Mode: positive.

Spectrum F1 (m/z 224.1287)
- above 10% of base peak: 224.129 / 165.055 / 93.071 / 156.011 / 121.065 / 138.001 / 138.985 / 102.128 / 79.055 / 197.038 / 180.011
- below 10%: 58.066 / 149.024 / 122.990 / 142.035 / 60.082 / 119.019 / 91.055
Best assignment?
Tentative composition C12H18NO3+. Retention 40 s.
Peaks:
58.066 C3H8N+
60.082 C3H10N+
79.055 C6H7+
91.055 C7H7+
93.071 C7H9+
121.065 C8H9O+
165.055 C9H9O3+ (loss of C3H9N)
224.129 C12H18NO3+ (precursor)

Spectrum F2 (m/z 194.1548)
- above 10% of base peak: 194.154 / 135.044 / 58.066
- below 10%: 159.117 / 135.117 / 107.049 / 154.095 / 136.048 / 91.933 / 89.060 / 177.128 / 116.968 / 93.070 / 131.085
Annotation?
C12H20NO+; most likely C12H19NO as [M+H]+. No structure assigned. Retention 41 s.

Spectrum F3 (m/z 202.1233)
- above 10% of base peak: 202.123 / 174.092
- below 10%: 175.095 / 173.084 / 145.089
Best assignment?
Tentatively 6-ethoxy-2,4-dimethylquinoline, CCOc1ccc2nc(C)cc(C)c2c1 (C13H15NO, [M+H]+). Retention 35 s.
Possible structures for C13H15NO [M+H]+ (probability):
6-ethoxy-2,4-dimethylquinoline, CCOc1ccc2nc(C)cc(C)c2c1 0.66
none of these 0.34
Peaks:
174.092 C11H12NO+ (loss of C2H4)
202.123 C13H16NO+ (precursor)

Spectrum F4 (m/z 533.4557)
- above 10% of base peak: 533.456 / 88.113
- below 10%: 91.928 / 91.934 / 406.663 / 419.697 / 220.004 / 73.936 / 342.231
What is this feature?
Ion formula C32H62NaO4+; adduct and structure open. This ion alone may not settle the call. Retention 46 s.

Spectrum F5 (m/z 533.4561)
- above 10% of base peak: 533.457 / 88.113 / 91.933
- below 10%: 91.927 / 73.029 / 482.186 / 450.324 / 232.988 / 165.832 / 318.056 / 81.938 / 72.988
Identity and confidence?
Ion formula C32H62NaO4+; adduct and structure open. This ion alone may not settle the call. Retention 38 s.

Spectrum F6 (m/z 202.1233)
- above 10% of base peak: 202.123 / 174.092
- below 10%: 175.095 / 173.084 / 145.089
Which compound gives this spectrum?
Tentatively 6-ethoxy-2,4-dimethylquinoline, CCOc1ccc2nc(C)cc(C)c2c1 (C13H15NO, [M+H]+). Retention 44 s.
Possible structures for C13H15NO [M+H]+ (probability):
6-ethoxy-2,4-dimethylquinoline, CCOc1ccc2nc(C)cc(C)c2c1 0.67
none of these 0.33
Peaks:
174.092 C11H12NO+ (loss of C2H4)
202.123 C13H16NO+ (precursor)

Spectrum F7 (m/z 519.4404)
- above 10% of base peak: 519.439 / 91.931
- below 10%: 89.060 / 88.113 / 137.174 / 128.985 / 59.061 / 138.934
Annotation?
Ion formula C31H60NaO4+; adduct and structure open. This ion alone may not settle the call. Retention 38 s.

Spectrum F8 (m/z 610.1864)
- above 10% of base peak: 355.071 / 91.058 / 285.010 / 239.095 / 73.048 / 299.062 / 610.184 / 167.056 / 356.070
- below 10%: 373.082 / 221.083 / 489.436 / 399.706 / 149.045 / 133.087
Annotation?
Reads as siloxane background ion. Retention 48 s.

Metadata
Sample origin: Homo sapiens
Acquired on: Q-Exactive
Preparation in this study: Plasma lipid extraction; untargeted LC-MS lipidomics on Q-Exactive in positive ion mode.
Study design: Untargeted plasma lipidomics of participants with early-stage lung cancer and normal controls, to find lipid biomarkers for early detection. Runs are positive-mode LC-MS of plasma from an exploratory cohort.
Method: positive mode LC-MS, Q-Exactive
Material: plasma
Clinical group: early-stage lung cancer
Project: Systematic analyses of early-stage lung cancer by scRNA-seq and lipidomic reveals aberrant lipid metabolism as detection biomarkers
